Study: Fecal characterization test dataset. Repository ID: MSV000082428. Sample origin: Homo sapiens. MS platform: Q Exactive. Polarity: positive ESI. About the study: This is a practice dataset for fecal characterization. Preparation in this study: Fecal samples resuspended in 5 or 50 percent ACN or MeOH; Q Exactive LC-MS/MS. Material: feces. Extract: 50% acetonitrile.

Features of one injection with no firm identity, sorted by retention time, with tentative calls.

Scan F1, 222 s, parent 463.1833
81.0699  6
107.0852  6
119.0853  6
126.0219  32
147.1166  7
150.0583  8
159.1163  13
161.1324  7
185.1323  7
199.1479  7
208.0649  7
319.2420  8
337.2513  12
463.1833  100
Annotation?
Likely Diferuloyl putrescine, COc1cc(C=CC(=O)NCCCCNC(=O)C=Cc2ccc(O)c(OC)c2)ccc1O (C24H28N2O6, [M+Na]+). This ion alone may not settle the call. Confidence 0.89.
Assigned peaks: 81.0699 = C6H9+; 107.0852 = C8H11+; 119.0853 = C9H11+; 147.1166 = C11H15+; 159.1163 = C12H15+; 161.1324 = C12H17+; 185.1323 = C14H17+; 199.1479 = C15H19+; 463.1833 = C24H28N2NaO6+ precursor

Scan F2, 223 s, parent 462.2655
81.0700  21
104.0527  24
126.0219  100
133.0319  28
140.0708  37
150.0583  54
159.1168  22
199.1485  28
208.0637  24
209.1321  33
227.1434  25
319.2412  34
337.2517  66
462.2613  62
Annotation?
Ranked ion formulas (unconfirmed): C26H40NO4S+ 0.53. The first would be C26H39NO4S as [M+H]+. Assuming C26H40NO4S+: assigned ions: 337.2517 C24H33O+, 319.2412 C24H31+, 227.1434 C16H19O+, 209.1321 C16H17+, 208.0637 C7H14NO4S+, 199.1485 C15H19+, 159.1168 C12H15+, 150.0583 C5H12NO2S+, 140.0708 C7H10NO2+, 133.0319 C5H9O2S+, 126.0219 C2H8NO3S+, 104.0527 C4H10NS+, 81.0700 C6H9+. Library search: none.

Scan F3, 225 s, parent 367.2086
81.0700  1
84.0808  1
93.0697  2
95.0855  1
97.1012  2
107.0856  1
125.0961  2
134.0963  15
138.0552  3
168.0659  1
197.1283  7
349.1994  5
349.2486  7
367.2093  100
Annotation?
Best ion formula, uncertain: C18H32NaO6+. This spectrum alone may not be enough to confirm it.

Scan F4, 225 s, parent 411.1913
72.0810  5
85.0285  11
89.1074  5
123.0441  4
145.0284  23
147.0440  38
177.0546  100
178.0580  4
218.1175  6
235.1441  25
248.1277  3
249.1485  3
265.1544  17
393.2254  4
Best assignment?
Likely COc1cc(C=CC(=O)NCCCCNC(=O)C=Cc2ccc(O)cc2)ccc1O (C23H26N2O5, [M+H]+). Confidence 0.72.
Possible structures for C23H26N2O5 [M+H]+ (probability): COc1cc(C=CC(=O)NCCCCNC(=O)C=Cc2ccc(O)cc2)ccc1O, p=0.72; Coumaroyl feruloylputrescine, COc1cc(C=CC(=O)N(CCCCN)C(=O)C=Cc2ccc(O)cc2)ccc1O, p=0.04; none of these, p=0.24
Assigned peaks: 72.0810 = C4H10N+; 85.0285 = C4H5O2+; 89.1074 = C4H13N2+; 123.0441 = C7H7O2+; 145.0284 = C9H5O2+; 147.0440 = C9H7O2+ coumaroyl acylium; 177.0546 = C10H9O3+ feruloyl acylium; 218.1175 = C13H16NO2+; 235.1441 = C13H19N2O2+; 265.1544 = C14H21N2O3+

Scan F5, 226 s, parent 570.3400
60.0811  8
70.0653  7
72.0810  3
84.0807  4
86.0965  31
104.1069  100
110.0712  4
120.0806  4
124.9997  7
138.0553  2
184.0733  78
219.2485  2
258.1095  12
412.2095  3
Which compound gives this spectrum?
A weak lead: LPC 18:1;O3, C26H52NO10P, [M+H]+. Confidence 0.93.
Assigned peaks: 60.0811 = C3H10N+; 70.0653 = C4H8N+; 86.0965 = C5H12N+; 104.1069 = C5H14NO+; 120.0806 = C8H10N+; 124.9997 = C2H6O4P+; 184.0733 = C5H15NO4P+; 258.1095 = C8H21NO6P+

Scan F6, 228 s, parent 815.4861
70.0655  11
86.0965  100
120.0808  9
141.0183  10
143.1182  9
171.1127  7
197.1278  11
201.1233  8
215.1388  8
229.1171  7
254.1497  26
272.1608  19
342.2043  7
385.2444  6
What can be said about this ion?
Best ion formula, uncertain: C37H67N8O12+. Confidence 0.70.
Assigned peaks: 70.0655 = C4H8N+; 86.0965 = C5H12N+; 120.0808 = C8H10N+; 141.0183 = C6H5O4+; 143.1182 = C7H15N2O+; 171.1127 = C8H15N2O2+; 197.1278 = C10H17N2O2+; 201.1233 = C9H17N2O3+; 215.1388 = C10H19N2O3+; 254.1497 = C12H20N3O3+; 342.2043 = C17H24N7O+

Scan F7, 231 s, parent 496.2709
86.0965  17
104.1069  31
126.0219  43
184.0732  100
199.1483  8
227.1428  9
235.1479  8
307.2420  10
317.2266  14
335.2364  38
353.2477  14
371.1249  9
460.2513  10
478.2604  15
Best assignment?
Neutral losses: H2O to 478.2604, 2 H2O to 460.2513. Ranked ion formulas (unconfirmed): C26H42NO6S+ 0.64. Assuming C26H42NO6S+: peaks explained: 478.2604 C26H40NO5S+, 460.2513 C26H38NO4S+, 353.2477 C24H33O2+, 335.2364 C24H31O+, 317.2266 C24H29+, 307.2420 C23H31+, 235.1479 C18H19+, 227.1428 C16H19O+, 199.1483 C15H19+, 126.0219 C2H8NO3S+, 104.1069 C5H14NO+, 86.0965 C5H12N+. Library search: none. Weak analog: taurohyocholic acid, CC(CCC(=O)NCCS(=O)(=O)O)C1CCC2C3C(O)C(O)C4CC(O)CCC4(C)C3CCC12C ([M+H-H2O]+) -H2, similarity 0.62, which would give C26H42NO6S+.

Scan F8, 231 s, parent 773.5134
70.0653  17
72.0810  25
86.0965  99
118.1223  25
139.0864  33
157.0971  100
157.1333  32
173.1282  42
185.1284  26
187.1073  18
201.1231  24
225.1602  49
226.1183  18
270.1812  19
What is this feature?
Best ion formula, uncertain: C36H69N8O10+. Confidence 0.68.
Assigned peaks: 70.0653 = C4H8N+; 72.0810 = C4H10N+; 86.0965 = C5H12N+; 118.1223 = C6H16NO+; 139.0864 = C7H11N2O+; 157.0971 = C7H13N2O2+; 157.1333 = C8H17N2O+; 173.1282 = C8H17N2O2+; 185.1284 = C9H17N2O2+; 187.1073 = C8H15N2O3+; 201.1231 = C9H17N2O3+; 225.1602 = C12H21N2O2+; 226.1183 = C10H16N3O3+; 270.1812 = C13H24N3O3+

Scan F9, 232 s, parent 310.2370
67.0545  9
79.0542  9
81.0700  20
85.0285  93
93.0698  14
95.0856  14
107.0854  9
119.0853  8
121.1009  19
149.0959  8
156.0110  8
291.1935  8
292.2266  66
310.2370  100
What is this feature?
A weak lead: CAR 11:1, C18H33NO4, [M+H-H2O]+. Confidence 0.68.
Assigned peaks: 67.0545 = C5H7+; 79.0542 = C6H7+; 81.0700 = C6H9+; 85.0285 = C4H5O2+; 93.0698 = C7H9+; 95.0856 = C7H11+; 107.0854 = C8H11+; 119.0853 = C9H11+; 121.1009 = C9H13+; 149.0959 = C10H13O+; 292.2266 = C18H30NO2+ loss of H2O; 310.2370 = C18H32NO3+ precursor

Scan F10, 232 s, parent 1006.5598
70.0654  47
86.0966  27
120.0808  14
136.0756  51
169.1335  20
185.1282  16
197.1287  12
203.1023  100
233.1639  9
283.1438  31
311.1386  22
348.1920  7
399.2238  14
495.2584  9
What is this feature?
Best ion formula, uncertain: C51H76N9O12+. Confidence 0.74.
Assigned peaks: 70.0654 = C4H8N+; 86.0966 = C5H12N+; 120.0808 = C8H10N+; 136.0756 = C8H10NO+; 169.1335 = C9H17N2O+; 185.1282 = C9H17N2O2+; 197.1287 = C10H17N2O2+; 203.1023 = C8H15N2O4+; 283.1438 = C17H19N2O2+; 311.1386 = C18H19N2O3+

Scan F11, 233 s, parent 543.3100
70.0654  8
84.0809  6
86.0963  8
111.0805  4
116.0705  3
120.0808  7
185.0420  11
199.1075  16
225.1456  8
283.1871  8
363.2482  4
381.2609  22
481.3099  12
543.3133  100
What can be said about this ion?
Neutral losses: C6H12O6 to 363.2482. By mass alone: 120.0808 C8H10N+, 116.0705 C5H10NO2+, 111.0805 C7H11O+, 86.0963 C5H12N+, 84.0809 C5H10N+, 70.0654 C4H8N+. Often a marker: 120.0808 (phenylalanine immonium), 86.0963 (leucine or isoleucine immonium), 84.0809 (lysine or pipecolate immonium); isomers are possible. Ranked ion formulas (unconfirmed): C27H47N2O7S+ 0.29. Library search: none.

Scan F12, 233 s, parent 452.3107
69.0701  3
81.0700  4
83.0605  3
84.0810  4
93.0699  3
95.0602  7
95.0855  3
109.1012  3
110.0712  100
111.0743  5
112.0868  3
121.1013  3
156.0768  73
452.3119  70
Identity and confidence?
Ranked ion formulas (unconfirmed): C24H42N3O5+ 0.55. The first would be C24H41N3O5 as [M+H]+. Assuming C24H42N3O5+: fragments: 156.0768 C6H10N3O2+, 110.0712 C5H8N3+, 95.0602 C5H7N2+, 81.0700 C6H9+. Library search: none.

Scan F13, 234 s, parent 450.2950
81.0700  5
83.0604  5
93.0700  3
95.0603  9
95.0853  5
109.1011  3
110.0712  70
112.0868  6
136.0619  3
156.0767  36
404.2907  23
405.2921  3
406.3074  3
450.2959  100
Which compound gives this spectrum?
Best ion formula, uncertain: C24H40N3O5+. Confidence 0.58.
Assigned peaks: 81.0700 = C6H9+; 83.0604 = C4H7N2+; 93.0700 = C7H9+; 95.0603 = C5H7N2+; 95.0853 = C7H11+; 110.0712 = C5H8N3+; 112.0868 = C5H10N3+; 156.0767 = C6H10N3O2+; 404.2907 = C23H38N3O3+ loss of CH2O2; 406.3074 = C23H40N3O3+ loss of CO2; 450.2959 = C24H40N3O5+ precursor

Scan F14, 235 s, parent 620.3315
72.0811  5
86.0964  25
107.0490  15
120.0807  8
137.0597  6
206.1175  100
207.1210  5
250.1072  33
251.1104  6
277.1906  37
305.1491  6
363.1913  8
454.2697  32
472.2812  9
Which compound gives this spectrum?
By mass alone: 120.0807 C8H10N+, 107.0490 C7H7O+, 86.0964 C5H12N+, 72.0811 C4H10N+. Often a marker: 86.0964 (leucine or isoleucine immonium); isomers are possible. Ranked ion formulas (unconfirmed): C35H46N3O7+ 0.09. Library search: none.

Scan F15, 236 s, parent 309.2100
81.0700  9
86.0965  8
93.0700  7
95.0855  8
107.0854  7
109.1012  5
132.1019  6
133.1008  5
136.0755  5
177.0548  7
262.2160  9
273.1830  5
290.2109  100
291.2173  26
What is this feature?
By mass alone: 133.1008 C10H13+, 109.1012 C8H13+, 107.0854 C8H11+, 95.0855 C7H11+, 93.0700 C7H9+, 86.0965 C5H12N+, 81.0700 C6H9+. No confident formula. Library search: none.

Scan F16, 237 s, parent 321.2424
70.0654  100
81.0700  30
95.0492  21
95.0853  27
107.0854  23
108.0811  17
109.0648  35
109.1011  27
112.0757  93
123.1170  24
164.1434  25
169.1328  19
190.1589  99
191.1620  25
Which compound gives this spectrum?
By mass alone: 123.1170 C9H15+, 112.0757 C6H10NO+, 109.1011 C8H13+, 109.0648 C7H9O+, 108.0811 C7H10N+, 107.0854 C8H11+, 95.0853 C7H11+, 95.0492 C6H7O+, 81.0700 C6H9+, 70.0654 C4H8N+. Often a marker: 70.0654 (proline immonium); isomers are possible. No confident formula. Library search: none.

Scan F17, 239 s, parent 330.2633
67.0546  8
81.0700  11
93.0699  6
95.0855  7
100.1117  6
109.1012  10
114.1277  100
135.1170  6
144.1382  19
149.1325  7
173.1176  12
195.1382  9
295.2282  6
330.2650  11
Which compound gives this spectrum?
Best ion formula, uncertain: C18H36NO4+. A better scan would help confirm this. Confidence 0.89.
Assigned peaks: 67.0546 = C5H7+; 81.0700 = C6H9+; 93.0699 = C7H9+; 95.0855 = C7H11+; 100.1117 = C6H14N+; 109.1012 = C8H13+; 114.1277 = C7H16N+; 135.1170 = C10H15+; 144.1382 = C8H18NO+; 149.1325 = C11H17+; 173.1176 = C9H17O3+; 330.2650 = C18H36NO4+ precursor

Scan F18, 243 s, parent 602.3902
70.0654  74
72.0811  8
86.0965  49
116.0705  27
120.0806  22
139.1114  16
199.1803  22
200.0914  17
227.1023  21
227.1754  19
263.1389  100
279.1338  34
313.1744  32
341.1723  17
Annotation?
By mass alone: 139.1114 C9H15O+, 120.0806 C8H10N+, 116.0705 C5H10NO2+, 86.0965 C5H12N+, 72.0811 C4H10N+, 70.0654 C4H8N+. Often a marker: 120.0806 (phenylalanine immonium), 86.0965 (leucine or isoleucine immonium), 70.0654 (proline immonium); isomers are possible. No confident formula. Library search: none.

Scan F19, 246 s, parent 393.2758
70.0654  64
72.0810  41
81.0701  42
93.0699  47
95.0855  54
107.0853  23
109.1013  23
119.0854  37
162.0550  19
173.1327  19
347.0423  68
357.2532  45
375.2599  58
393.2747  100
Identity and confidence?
Best ion formula, uncertain: C22H37N2O4+. Confidence 0.60.
Assigned peaks: 70.0654 = C4H8N+; 72.0810 = C4H10N+; 81.0701 = C6H9+; 93.0699 = C7H9+; 95.0855 = C7H11+; 107.0853 = C8H11+; 109.1013 = C8H13+; 119.0854 = C9H11+; 162.0550 = C9H8NO2+; 173.1327 = C13H17+; 357.2532 = C22H33N2O2+ loss of 2 H2O; 393.2747 = C22H37N2O4+ precursor

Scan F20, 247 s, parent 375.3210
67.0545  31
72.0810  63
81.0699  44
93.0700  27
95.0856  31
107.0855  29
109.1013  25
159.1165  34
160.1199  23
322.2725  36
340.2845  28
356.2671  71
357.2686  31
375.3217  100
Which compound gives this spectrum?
Likely formula C20H42N2O4 ([M+H]+, ion C20H43N2O4+). Confidence 0.81.
Possible structures for C20H42N2O4 [M+H]+ (probability): NCCCCNC(=O)CCCCCCCC(O)C(O)CCCCCCO (in silico), p=0.17; none of these, p=0.83
Assigned peaks: 67.0545 = C5H7+; 72.0810 = C4H10N+; 81.0699 = C6H9+; 93.0700 = C7H9+; 95.0856 = C7H11+; 107.0855 = C8H11+; 109.1013 = C8H13+; 159.1165 = C12H15+; 340.2845 = C20H38NO3+ loss of H2O + NH3; 375.3217 = C20H43N2O4+ precursor

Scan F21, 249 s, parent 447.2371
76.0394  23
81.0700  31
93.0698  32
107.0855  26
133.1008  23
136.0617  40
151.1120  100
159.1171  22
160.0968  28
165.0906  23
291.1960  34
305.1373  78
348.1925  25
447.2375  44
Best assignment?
By mass alone: 160.0968 C7H14NO3+, 159.1171 C12H15+, 151.1120 C10H15O+, 136.0617 C5H6N5+, 133.1008 C10H13+, 107.0855 C8H11+, 93.0698 C7H9+, 81.0700 C6H9+, 76.0394 C2H6NO2+. Often a marker: 136.0617 (protonated adenine); isomers are possible. No confident formula. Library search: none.

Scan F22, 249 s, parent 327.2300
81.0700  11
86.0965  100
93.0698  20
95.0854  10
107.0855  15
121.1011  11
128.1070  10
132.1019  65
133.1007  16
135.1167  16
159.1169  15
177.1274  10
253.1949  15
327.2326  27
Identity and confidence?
By mass alone: 159.1169 C12H15+, 135.1167 C10H15+, 133.1007 C10H13+, 121.1011 C9H13+, 107.0855 C8H11+, 95.0854 C7H11+, 93.0698 C7H9+, 86.0965 C5H12N+, 81.0700 C6H9+. Often a marker: 86.0965 (leucine or isoleucine immonium); isomers are possible. No confident formula. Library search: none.

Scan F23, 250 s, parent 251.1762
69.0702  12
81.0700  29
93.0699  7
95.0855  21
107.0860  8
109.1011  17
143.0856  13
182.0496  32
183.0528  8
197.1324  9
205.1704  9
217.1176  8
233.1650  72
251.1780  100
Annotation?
Neutral losses: H2O to 233.1650, CH2O2 to 205.1704. By mass alone: 143.0856 C11H11+, 109.1011 C8H13+, 107.0860 C8H11+, 95.0855 C7H11+, 93.0699 C7H9+, 81.0700 C6H9+, 69.0702 C5H9+. No confident formula. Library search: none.

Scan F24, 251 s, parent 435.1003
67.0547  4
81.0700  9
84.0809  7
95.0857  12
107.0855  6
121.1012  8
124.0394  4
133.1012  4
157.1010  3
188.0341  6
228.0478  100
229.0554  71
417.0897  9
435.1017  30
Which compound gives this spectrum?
Ranked ion formulas (unconfirmed): C23H19N2O5S+ 0.72. The first would be C23H18N2O5S as [M+H]+. Assuming C23H19N2O5S+: assigned ions: 417.0897 C23H17N2O4S+, 228.0478 C13H10NOS+, 188.0341 C10H6NO3+, 107.0855 C8H11+, 95.0857 C7H11+, 84.0809 C5H10N+, 81.0700 C6H9+. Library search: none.

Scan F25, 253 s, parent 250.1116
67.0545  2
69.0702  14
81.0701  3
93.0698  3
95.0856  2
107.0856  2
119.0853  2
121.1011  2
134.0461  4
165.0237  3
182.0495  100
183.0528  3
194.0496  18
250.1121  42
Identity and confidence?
Tentatively N-(3-methylbut-2-enyl)-2-methylsulfanyl-7H-purin-6-amine, CSc1nc(NCC=C(C)C)c2[nH]cnc2n1 (C11H15N5S, [M+H]+). Confidence 0.52.
Possible structures for C11H15N5S [M+H]+ (probability): N-(3-methylbut-2-enyl)-2-methylsulfanyl-7H-purin-6-amine, CSc1nc(NCC=C(C)C)c2[nH]cnc2n1, p=0.52; none of these, p=0.48
Assigned peaks: 69.0702 = C5H9+; 134.0461 = C5H4N5+; 182.0495 = C6H8N5S+ loss of C5H8; 194.0496 = C7H8N5S+ loss of C4H8; 250.1121 = C11H16N5S+ precursor

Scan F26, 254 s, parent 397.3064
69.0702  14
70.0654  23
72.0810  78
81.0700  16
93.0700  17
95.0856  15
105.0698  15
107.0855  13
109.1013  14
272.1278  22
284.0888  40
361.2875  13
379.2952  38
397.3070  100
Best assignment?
Likely formula C22H40N2O4 ([M+H]+, ion C22H41N2O4+). Confidence 0.80.
Assigned peaks: 69.0702 = C5H9+; 70.0654 = C4H8N+; 72.0810 = C4H10N+; 81.0700 = C6H9+; 93.0700 = C7H9+; 95.0856 = C7H11+; 105.0698 = C8H9+; 107.0855 = C8H11+; 109.1013 = C8H13+; 379.2952 = C22H39N2O3+ loss of H2O; 397.3070 = C22H41N2O4+ precursor

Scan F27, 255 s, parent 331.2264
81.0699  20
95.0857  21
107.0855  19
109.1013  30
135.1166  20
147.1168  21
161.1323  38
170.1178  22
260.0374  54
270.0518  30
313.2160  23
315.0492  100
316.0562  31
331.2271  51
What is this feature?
Composition C21H31O3+; not identified further. Confidence 0.98.
Assigned peaks: 81.0699 = C6H9+; 95.0857 = C7H11+; 107.0855 = C8H11+; 109.1013 = C8H13+; 135.1166 = C10H15+; 147.1168 = C11H15+; 161.1323 = C12H17+; 313.2160 = C21H29O2+ loss of H2O; 331.2271 = C21H31O3+ precursor

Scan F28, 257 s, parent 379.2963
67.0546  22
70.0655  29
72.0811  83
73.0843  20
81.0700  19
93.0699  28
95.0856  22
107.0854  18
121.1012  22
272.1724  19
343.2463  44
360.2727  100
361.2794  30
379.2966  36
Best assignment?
Best ion formula, uncertain: C22H39N2O3+. This ion alone may not settle the call. Confidence 0.51.
Assigned peaks: 67.0546 = C5H7+; 70.0655 = C4H8N+; 72.0811 = C4H10N+; 81.0700 = C6H9+; 93.0699 = C7H9+; 95.0856 = C7H11+; 107.0854 = C8H11+; 121.1012 = C9H13+; 379.2966 = C22H39N2O3+ precursor

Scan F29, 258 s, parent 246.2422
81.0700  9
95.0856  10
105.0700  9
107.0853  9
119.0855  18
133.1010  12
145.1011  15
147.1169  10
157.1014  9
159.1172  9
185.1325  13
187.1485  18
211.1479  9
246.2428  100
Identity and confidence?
Best ion formula, uncertain: C14H32NO2+.
